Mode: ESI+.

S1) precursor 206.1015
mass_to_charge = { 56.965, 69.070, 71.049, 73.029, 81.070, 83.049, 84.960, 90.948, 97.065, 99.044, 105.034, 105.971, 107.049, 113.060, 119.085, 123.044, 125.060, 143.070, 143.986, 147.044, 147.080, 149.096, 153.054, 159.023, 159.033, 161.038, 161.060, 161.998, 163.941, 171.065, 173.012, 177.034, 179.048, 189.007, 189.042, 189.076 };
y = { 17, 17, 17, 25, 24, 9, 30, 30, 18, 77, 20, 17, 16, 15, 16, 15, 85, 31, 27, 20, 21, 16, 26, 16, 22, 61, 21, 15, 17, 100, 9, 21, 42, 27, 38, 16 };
ion = ["", "C5H9+", "C4H7O+", "C3H5O2+", "C6H9+", "C5H7O+", "", "", "C6H9O+", "C5H7O2+", "C7H5O+", "", "C7H7O+ loss of CH9NO4", "C6H9O2+ loss of C2H7NO3", "", "C7H7O2+ loss of CH9NO3", "C7H9O2+ loss of CH7NO3", "C7H11O3+ loss of CH5NO2", "", "", "", "", "C8H9O3+ loss of 2 H2O + NH3", "", "", "", "", "", "", "C8H11O4+ loss of H2O + NH3", "", "", "", "", "", "C8H13O5+ loss of NH3"]
-> Likely formula C8H12O5 ([M+NH4]+, ion C8H16NO5+). (p = 0.76). RT = 30 s

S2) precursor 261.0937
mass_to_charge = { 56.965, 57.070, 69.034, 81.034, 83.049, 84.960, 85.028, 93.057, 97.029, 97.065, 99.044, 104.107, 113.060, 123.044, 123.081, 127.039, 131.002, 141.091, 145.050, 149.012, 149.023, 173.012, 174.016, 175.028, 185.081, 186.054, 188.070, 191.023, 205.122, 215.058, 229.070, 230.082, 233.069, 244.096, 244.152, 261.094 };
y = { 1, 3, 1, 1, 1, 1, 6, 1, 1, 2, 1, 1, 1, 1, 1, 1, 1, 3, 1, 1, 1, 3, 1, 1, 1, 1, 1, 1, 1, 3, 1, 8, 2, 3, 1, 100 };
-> Low-mass fragments fit 123.081 C8H11O+, 99.044 C5H7O2+, 97.029 C5H5O2+, 85.028 C4H5O2+, 83.049 C5H7O+, 69.034 C4H5O+, 57.070 C4H9+. RT = 29 s

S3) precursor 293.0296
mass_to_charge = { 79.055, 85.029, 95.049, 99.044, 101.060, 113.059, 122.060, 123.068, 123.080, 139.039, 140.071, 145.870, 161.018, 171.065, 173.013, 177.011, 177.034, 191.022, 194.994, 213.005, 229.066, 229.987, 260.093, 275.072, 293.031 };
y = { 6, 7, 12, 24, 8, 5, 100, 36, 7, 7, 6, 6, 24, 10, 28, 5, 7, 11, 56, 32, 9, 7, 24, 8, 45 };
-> Low-mass fragments fit 139.039 C7H7O3+, 85.029 C4H5O2+, 79.055 C6H7+. RT = 31 s

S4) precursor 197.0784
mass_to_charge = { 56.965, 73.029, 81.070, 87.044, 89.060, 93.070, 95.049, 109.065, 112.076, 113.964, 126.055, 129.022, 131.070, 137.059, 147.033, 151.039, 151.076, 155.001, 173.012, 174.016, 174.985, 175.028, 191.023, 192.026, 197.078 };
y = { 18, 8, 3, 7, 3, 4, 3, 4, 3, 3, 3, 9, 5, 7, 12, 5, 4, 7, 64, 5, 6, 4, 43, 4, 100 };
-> Ion formula probably C8H14NaO4+. This scan alone may not settle the call. Some main peaks are unassigned, so the spectrum may be mixed. RT = 30 s

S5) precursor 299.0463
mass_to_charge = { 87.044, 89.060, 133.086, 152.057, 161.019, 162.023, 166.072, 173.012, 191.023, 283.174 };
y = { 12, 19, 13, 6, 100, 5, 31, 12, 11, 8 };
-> Low-mass fragments fit 89.060 C4H9O2+, 87.044 C4H7O2+. Often a marker: 89.060 (polyethylene glycol unit); isomers are possible. RT = 30 s

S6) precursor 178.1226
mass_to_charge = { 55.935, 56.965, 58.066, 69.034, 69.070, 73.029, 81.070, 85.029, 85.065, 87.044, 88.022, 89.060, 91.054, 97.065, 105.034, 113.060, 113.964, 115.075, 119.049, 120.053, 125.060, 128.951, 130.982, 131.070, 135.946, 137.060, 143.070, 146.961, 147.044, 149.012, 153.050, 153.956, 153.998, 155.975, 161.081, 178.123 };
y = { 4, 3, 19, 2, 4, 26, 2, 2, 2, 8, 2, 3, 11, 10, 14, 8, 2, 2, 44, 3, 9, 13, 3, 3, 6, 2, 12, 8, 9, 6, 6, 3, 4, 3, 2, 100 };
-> [M]+ of C11H16NO; a weak lead is trimethyl(phenacyl)azanium, C[N+](C)(C)CC(=O)c1ccccc1 or something close to it. RT = 27 s

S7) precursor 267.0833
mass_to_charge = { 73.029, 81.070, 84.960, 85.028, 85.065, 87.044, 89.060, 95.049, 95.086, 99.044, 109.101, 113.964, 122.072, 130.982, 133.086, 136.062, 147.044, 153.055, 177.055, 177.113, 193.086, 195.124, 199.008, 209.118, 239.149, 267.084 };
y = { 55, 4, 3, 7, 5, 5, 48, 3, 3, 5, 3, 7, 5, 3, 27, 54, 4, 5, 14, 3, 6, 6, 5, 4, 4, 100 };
ion = ["C3H5O2+", "C6H9+", "", "C4H5O2+", "C5H9O+", "C4H7O2+", "C4H9O2+", "C6H7O+", "C7H11+", "C5H7O2+", "C8H13+", "", "", "", "C6H13O3+", "", "C9H7O2+", "C8H9O3+", "C10H9O3+ loss of CH7NaO3", "", "C11H13O3+ loss of H3NaO3", "", "", "", "", "precursor"]
-> Ion formula probably C11H16NaO6+. This scan alone may not settle the call. (p = 0.74). RT = 26 s

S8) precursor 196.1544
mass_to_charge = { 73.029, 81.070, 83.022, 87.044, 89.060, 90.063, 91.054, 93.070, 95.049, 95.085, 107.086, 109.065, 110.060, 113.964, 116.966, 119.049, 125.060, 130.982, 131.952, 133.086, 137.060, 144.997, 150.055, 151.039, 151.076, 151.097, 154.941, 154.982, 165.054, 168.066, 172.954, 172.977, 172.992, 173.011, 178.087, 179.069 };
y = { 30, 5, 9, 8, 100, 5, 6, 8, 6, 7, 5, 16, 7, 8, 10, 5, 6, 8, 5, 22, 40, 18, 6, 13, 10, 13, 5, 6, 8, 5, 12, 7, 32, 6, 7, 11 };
ion = ["C3H5O2+", "C6H9+", "", "C4H7O2+", "C4H9O2+", "", "C7H7+", "C7H9+", "C6H7O+", "C7H11+", "C8H11+ loss of H11NO4", "", "", "", "", "", "", "", "", "C6H13O3+ loss of C2H9NO", "", "", "", "", "", "C6H15O4+ loss of C2H7N", "", "", "", "", "", "", "", "", "", ""]
-> Ion formula probably C8H22NO4+. (p = 0.59). RT = 26 s.
Structure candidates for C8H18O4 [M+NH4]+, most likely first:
  2-[2-(2-Ethoxyethoxy)ethoxy]ethanol, CCOCCOCCOCCO (0.22)
  none of these (0.78)

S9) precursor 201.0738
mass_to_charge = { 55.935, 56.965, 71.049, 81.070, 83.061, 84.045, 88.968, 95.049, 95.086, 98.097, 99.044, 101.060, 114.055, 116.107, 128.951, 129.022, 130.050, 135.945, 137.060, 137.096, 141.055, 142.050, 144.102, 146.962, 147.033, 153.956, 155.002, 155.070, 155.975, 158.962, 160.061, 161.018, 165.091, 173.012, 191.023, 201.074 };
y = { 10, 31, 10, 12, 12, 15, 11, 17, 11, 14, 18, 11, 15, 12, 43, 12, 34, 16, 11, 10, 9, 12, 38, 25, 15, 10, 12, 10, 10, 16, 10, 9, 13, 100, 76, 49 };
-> Ion formula probably C7H14NaO5+. The call may need more than this one scan. Some main peaks are unassigned, so the spectrum may be mixed. RT = 30 s

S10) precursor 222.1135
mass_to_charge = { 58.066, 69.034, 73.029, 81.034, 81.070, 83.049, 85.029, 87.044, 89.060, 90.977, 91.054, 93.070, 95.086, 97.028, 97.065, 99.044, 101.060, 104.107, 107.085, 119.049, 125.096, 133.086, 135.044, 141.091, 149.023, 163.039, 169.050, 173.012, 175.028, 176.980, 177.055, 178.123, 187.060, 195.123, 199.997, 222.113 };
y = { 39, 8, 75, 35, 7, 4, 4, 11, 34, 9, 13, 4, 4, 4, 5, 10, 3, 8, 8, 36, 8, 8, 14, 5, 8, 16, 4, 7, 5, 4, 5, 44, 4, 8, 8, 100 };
ion = ["C3H8N+", "C4H5O+", "C3H5O2+", "C5H5O+", "C6H9+", "C5H7O+", "C4H5O2+", "C4H7O2+", "", "", "C7H7+", "C7H9+", "C7H11+", "C5H5O2+", "C6H9O+", "C5H7O2+", "C5H9O2+", "", "C8H11+", "C8H7O+", "C8H13O+ loss of C4H3NO2", "", "C8H7O2+ loss of C4H9NO", "C8H13O2+ loss of C4H3NO", "C8H5O3+ loss of C4H11N", "C9H7O3+ loss of C3H9N", "", "", "", "", "C10H9O3+ loss of C2H7N", "C11H16NO+ loss of CO2", "", "", "", "precursor"]
-> Likely formula C12H15NO3 ([M+H]+, ion C12H16NO3+). (p = 0.84). RT = 27 s

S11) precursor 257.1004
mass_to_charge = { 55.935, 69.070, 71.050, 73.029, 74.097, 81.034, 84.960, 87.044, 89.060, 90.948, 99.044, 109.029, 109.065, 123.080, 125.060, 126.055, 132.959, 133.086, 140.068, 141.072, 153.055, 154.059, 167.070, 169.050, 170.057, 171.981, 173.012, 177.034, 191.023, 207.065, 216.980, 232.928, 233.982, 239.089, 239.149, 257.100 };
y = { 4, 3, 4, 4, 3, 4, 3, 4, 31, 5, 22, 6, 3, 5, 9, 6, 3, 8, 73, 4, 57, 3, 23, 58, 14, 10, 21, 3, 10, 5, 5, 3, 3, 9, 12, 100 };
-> Precursor loses H2O to 239.089. Low-mass fragments fit 153.055 C8H9O3+, 133.086 C6H13O3+, 125.060 C7H9O2+, 109.029 C6H5O2+, 99.044 C5H7O2+, 89.060 C4H9O2+, 87.044 C4H7O2+, 71.050 C4H7O+. Often a marker: 89.060 (polyethylene glycol unit); isomers are possible. RT = 28 s

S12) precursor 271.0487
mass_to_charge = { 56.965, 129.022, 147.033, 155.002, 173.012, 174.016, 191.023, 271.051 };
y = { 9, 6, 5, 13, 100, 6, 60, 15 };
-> Reads as metal adduct ion. (p = 0.67). RT = 31 s

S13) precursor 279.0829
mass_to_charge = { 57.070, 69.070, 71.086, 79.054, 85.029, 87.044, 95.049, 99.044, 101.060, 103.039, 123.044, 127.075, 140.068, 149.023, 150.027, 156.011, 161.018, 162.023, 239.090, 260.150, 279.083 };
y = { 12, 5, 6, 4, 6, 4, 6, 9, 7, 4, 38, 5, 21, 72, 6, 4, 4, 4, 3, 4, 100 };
ion = ["C4H9+", "C5H9+", "C5H11+", "C6H7+", "C4H5O2+", "C4H7O2+", "C6H7O+", "C5H7O2+", "C5H9O2+", "C4H7O3+", "C7H7O2+", "C7H11O2+", "", "C8H5O3+", "", "", "", "", "", "", "precursor"]
-> Ion formula probably C12H16NaO6+. This scan alone may not settle the call. (p = 0.78). RT = 31 s

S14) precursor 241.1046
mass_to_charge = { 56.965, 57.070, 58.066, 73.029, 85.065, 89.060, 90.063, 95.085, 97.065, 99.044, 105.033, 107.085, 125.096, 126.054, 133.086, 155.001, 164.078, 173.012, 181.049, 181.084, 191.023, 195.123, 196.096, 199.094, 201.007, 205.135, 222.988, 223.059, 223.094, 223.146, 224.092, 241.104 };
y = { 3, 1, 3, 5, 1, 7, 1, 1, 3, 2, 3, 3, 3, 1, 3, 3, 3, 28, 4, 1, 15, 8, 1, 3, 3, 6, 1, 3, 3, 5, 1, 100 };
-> Ion formula probably C10H18NaO5+. Another ion of the same compound would help confirm this. RT = 29 s

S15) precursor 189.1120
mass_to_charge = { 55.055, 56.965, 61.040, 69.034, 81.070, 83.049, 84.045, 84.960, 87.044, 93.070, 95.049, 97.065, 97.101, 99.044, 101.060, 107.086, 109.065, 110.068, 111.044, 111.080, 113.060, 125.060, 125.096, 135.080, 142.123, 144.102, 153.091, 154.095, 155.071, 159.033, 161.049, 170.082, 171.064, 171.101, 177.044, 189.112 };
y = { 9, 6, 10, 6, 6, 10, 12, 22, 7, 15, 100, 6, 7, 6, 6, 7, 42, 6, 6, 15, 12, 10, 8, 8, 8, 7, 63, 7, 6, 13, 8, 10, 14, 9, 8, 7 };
ion = ["C4H7+", "", "", "C4H5O+", "C6H9+", "C5H7O+", "", "", "C4H7O2+", "C7H9+ loss of C2H8O4", "C6H7O+ loss of C3H10O3", "C6H9O+ loss of C3H8O3", "C7H13+ loss of C2H4O4", "C5H7O2+ loss of C4H10O2", "C5H9O2+ loss of C4H8O2", "C8H11+ loss of CH6O4", "C7H9O+ loss of C2H8O3", "", "C6H7O2+ loss of C3H10O2", "C7H11O+ loss of C2H6O3", "C6H9O2+ loss of C3H8O2", "C7H9O2+ loss of C2H8O2", "C8H13O+ loss of CH2O2 + H2O", "C9H11O+ loss of 3 H2O", "", "", "C9H13O2+ loss of 2 H2O", "", "C8H11O3+ loss of CH6O", "", "", "", "", "C9H15O3+ loss of H2O", "", "precursor"]
-> Likely formula C9H16O4 ([M+H]+, ion C9H17O4+). (p = 0.80). RT = 28 s

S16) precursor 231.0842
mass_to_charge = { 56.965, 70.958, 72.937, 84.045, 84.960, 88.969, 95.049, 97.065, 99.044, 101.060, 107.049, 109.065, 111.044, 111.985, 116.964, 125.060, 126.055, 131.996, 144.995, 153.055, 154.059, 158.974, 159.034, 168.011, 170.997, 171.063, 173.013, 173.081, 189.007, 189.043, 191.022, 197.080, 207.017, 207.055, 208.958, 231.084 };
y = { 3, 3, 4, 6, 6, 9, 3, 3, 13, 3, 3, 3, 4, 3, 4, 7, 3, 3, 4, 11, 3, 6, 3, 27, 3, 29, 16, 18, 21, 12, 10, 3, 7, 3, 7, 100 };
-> Likely formula C8H16O6 ([M+Na]+, ion C8H16NaO6+). RT = 29 s

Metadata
Sample origin: Homo sapiens
Instrument: Q Exactive
Sample metadata: time: day 7; method: C18 reverse phase, positive ESI, Q Exactive; extract: ethanol-water (9:1); material: oral cavity swab
Repository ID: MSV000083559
